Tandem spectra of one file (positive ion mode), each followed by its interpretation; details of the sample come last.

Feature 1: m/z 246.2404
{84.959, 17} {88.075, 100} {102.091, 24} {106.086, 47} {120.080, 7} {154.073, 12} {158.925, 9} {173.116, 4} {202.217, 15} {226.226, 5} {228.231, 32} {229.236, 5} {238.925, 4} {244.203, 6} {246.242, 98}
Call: By mass alone: 88.075 C4H10NO+. tR 220 s.

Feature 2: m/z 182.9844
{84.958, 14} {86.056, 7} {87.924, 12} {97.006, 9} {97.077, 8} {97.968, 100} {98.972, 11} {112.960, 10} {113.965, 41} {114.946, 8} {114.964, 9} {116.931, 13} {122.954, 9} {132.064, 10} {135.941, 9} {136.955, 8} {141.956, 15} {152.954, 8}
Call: Reads as inorganic or metal-containing ion. tR 124 s.

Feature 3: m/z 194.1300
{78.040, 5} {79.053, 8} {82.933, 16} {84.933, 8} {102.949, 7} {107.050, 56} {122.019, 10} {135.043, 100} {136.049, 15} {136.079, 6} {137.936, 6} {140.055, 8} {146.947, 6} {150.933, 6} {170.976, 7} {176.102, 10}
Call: Tentative composition C10H16N3O+. The call may need more than this one scan. tR 125 s.

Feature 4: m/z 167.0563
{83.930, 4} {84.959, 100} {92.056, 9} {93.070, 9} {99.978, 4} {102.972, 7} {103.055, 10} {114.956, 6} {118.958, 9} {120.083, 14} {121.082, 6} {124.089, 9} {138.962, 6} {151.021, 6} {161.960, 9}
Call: Tentative composition C6H15OS2+. This ion alone may not settle the call. Much of the strong signal is not assigned to this ion. tR 172 s.

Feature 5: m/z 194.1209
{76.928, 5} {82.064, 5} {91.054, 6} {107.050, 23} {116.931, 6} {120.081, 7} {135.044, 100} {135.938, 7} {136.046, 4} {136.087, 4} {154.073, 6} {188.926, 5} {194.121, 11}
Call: No confident match or formula. tR 164 s.

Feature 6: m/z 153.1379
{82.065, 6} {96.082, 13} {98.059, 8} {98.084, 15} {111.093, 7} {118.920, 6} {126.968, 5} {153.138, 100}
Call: Composition C9H17N2+; not identified further. This scan alone may not settle the call. tR 137 s.

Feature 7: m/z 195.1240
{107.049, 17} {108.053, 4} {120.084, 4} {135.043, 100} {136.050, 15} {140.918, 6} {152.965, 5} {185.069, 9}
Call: Neutral losses: C3H9N to 136.050. Ranked ion formulas (unconfirmed): C9H15N4O+ (51% of fragment height). tR 219 s.

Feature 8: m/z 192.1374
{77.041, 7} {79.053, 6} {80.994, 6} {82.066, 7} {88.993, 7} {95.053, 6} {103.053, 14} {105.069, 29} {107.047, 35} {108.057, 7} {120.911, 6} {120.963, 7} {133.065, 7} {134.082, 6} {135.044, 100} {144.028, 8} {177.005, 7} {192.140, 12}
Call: Composition C12H18NO+; not identified further. This scan alone may not settle the call. Much of the strong signal is not assigned to this ion. tR 138 s.

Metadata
Instrument: maXis
Sample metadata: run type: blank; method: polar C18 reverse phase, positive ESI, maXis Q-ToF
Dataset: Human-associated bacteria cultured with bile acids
